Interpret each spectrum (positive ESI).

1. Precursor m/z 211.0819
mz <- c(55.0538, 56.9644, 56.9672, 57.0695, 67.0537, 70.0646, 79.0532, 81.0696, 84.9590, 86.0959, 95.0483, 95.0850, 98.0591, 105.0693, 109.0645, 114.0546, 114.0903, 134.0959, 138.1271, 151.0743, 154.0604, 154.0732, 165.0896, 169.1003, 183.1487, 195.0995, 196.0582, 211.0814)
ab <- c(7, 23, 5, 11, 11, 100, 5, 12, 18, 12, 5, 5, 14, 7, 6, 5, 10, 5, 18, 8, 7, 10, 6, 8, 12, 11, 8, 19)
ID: Ion formula probably C8H11N4O3+. Confidence 0.66. Retention 7.7 min.
Peaks:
  211.0814 C8H11N4O3+ precursor
  154.0732 C7H10N2O2+•
  154.0604 C6H8N3O2+ (C2H3NO lost)
  114.0546 C5H8NO2+ (C3H3N3O lost)
  98.0591 C5H8NO+ (C3H3N3O2 lost)
  95.0483 C6H7O+ (C2H4N4O2 lost)
  81.0696 C6H9+ (C2H2N4O3 lost)
  79.0532 C6H7+ (C2H4N4O3 lost)
  70.0646 C4H8N+ (C4H3N3O3 lost)
  67.0537 C5H7+ (C3H4N4O3 lost)
  57.0695 C4H9+ (C4H2N4O3 lost)
  55.0538 C4H7+ (C4H4N4O3 lost)

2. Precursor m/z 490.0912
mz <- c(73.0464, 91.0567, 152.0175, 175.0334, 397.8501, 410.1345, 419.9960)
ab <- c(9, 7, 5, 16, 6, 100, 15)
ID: Composition C19H22ClN5NaO5S+; not identified further. Another ion of the same compound would help confirm this. Retention 7.7 min.

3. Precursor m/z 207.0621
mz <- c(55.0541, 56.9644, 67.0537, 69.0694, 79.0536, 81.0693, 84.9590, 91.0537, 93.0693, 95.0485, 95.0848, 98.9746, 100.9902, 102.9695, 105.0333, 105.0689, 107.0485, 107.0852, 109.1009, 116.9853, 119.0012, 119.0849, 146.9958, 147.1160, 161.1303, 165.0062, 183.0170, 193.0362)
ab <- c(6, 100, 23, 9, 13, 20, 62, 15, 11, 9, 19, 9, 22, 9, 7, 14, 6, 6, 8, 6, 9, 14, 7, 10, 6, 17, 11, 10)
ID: Ion C9H12NaO4+, likely [M+Na]+ of C9H12O4; structure open. Some main peaks are unassigned, so the spectrum may be mixed. Retention 7.7 min.

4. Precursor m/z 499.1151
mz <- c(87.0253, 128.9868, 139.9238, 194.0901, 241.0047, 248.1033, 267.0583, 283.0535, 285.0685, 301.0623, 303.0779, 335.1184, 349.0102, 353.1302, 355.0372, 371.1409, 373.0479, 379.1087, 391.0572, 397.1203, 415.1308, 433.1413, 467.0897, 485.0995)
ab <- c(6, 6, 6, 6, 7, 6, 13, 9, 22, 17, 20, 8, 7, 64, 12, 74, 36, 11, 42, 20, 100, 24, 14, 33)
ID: Reads as iron adduct ion (FeC17H33NO10S+). Confidence 0.54. Retention 7.7 min.

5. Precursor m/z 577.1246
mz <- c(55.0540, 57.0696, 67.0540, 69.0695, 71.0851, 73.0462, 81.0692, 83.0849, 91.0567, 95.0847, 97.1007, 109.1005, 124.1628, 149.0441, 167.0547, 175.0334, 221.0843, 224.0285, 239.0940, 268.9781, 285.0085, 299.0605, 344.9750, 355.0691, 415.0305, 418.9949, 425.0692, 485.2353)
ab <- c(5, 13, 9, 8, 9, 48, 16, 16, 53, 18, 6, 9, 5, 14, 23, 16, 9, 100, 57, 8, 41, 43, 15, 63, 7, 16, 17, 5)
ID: Likely siloxane background ion. Confidence 0.95. Retention 7.7 min.

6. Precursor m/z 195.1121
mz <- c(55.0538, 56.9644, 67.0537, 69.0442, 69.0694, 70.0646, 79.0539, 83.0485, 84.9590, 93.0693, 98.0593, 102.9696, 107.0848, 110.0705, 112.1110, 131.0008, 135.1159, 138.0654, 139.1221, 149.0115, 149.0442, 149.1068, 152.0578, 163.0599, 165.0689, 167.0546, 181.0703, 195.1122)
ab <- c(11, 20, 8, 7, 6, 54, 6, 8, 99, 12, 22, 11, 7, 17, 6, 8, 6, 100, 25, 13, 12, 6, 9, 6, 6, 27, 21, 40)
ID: Ion formula probably C10H15N2O2+. Some main peaks are unassigned, so the spectrum may be mixed. Retention 7.8 min.

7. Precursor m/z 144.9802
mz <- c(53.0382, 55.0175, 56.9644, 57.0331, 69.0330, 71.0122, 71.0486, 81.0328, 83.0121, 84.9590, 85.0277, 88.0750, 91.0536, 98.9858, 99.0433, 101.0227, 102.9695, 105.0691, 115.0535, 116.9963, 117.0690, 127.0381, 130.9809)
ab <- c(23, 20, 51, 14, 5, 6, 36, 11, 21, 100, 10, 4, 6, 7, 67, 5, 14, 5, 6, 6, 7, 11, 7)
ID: Neutral losses: C2H2O to 102.9695, C2H4O2 to 84.9590. By mass alone: 83.0121 C4H3O2+. No formula scored well. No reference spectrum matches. Retention 7.9 min.

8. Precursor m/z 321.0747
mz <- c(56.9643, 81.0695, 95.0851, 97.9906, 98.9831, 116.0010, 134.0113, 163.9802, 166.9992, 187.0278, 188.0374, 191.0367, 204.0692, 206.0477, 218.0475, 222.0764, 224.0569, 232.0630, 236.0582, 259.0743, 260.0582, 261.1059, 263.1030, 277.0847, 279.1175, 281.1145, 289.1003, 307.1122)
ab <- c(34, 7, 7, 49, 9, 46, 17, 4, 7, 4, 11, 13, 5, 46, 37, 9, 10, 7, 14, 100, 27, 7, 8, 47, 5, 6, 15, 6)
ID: Reads as calcium adduct ion (CaC13H17N2O5+). Confidence 0.53. Retention 7.9 min.

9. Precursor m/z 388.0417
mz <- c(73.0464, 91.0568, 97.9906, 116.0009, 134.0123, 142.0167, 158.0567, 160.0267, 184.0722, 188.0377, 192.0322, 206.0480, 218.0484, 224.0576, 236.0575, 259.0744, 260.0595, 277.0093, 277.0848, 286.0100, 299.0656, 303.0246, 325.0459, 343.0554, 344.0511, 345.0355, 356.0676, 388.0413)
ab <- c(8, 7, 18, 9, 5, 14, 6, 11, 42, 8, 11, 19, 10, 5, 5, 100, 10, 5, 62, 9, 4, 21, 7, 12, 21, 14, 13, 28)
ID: Neutral losses: HNCO to 345.0355, CO2 to 344.0511. No formula scored well. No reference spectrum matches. Retention 7.9 min.

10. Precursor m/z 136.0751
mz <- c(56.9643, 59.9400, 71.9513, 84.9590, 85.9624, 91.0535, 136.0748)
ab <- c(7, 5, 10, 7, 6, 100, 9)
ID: Composition C8H10NO+; not identified further. A better scan would help confirm this. Confidence 0.96. Retention 7.9 min.
Peaks:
  136.0748 C8H10NO+ precursor
  91.0535 C7H7+ (CH3NO lost)

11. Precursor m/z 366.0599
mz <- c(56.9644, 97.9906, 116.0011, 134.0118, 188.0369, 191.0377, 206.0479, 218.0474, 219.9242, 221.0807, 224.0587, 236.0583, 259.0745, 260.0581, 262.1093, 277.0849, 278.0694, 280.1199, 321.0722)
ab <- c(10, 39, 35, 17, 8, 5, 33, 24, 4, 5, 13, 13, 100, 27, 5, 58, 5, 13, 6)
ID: Reads as calcium adduct ion (CaC13H16N3O7+). Confidence 0.63. Retention 7.9 min.

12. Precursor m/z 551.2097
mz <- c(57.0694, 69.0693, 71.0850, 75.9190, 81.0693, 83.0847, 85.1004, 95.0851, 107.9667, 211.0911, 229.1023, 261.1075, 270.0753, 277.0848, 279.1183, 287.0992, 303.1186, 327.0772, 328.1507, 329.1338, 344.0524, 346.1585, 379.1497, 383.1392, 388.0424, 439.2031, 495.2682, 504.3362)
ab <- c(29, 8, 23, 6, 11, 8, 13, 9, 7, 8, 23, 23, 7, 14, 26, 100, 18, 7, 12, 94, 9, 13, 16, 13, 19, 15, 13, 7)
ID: Ion formula probably C26H32N4NaO8+. Confidence 0.88. Retention 8.0 min.
Peaks:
  383.1392 C15H24N2NaO8+ (C11H8N2 lost)
  379.1497 C21H24NaO5+ (C5H8N4O3 lost)
  346.1585 C14H24N3O7+
  329.1338 C17H22NaO5+
  327.0772 C11H16N2NaO8+
  287.0992 C13H16N2NaO4+
  279.1183 C13H20NaO5+
  277.0848 C18H13O3+
  261.1075 C13H18NaO4+
  211.0911 C6H15N2O6+
  95.0851 C7H11+
  85.1004 C6H13+
  83.0847 C6H11+
  81.0693 C6H9+
  71.0850 C5H11+
  69.0693 C5H9+
  57.0694 C4H9+

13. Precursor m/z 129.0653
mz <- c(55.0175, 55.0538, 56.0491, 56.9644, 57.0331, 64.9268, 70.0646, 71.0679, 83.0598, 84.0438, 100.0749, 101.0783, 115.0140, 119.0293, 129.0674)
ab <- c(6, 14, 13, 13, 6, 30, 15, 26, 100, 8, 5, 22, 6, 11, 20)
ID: Ion C5H9N2O2+, likely [M+H]+ of C5H8N2O2; structure open. Likely class: Carboxylic acids and derivatives. Confidence 0.84. Retention 8.0 min.
Ranked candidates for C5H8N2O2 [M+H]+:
  2-Amino-4-cyanobutanoic acid, N#CCCC(N)C(=O)O: 0.15
  other: 0.85
Peaks:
  84.0438 C4H6NO+ (CH3NO lost)
  83.0598 C4H7N2+ (CH2O2 lost)
  70.0646 C4H8N+ (CHNO2 lost)
  57.0331 C3H5O+ (C2H4N2O lost)
  56.0491 C3H6N+ (C2H3NO2 lost)
  55.0538 C4H7+ (CH2N2O2 lost)
  55.0175 C3H3O+ (C2H6N2O lost)

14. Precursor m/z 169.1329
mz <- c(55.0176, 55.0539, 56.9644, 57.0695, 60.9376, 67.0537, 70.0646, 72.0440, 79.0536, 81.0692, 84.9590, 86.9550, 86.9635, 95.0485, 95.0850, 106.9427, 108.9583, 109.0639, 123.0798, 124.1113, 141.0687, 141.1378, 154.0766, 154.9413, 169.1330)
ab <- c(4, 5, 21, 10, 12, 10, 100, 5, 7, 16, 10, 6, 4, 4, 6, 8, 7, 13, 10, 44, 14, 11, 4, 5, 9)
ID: Ion formula probably C9H17N2O+. Confidence 0.78. Retention 8.1 min.
Peaks:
  169.1330 C9H17N2O+ precursor
  141.1378 C8H17N2+ (CO lost)
  124.1113 C8H14N+ (CH3NO lost)
  123.0798 C8H11O+ (CH6N2 lost)
  109.0639 C7H9O+ (C2H8N2 lost)
  95.0850 C7H11+ (C2H6N2O lost)
  95.0485 C6H7O+ (C3H10N2 lost)
  81.0692 C6H9+ (C3H8N2O lost)
  79.0536 C6H7+ (C3H10N2O lost)
  72.0440 C3H6NO+ (C6H11N lost)
  70.0646 C4H8N+ (C5H9NO lost)
  67.0537 C5H7+ (C4H10N2O lost)
  57.0695 C4H9+ (C5H8N2O lost)
  55.0539 C4H7+ (C5H10N2O lost)
  55.0176 C3H3O+ (C6H14N2 lost)

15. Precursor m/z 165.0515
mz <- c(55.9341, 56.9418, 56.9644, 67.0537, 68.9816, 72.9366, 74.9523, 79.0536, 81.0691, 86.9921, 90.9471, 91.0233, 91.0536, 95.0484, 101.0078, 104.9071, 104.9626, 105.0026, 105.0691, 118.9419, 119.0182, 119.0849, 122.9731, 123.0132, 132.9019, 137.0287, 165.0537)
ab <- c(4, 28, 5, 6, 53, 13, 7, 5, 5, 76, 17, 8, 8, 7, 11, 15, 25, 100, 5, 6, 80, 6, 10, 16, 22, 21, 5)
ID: By mass alone: 95.0484 C6H7O+, 67.0537 C5H7+. No formula scored well. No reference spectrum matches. Retention 8.1 min.

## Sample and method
Species: Homo sapiens
Instrument: Orbitrap Fusion Lumos
Extract: cold ethanol protein precipitation
Material: plasma (NIST SRM 1950)
Method: C18 HSS T3, positive mode
Study: RM 8231 Frozen Human Plasma Suite for Metabolomics (Fusion Lumos)
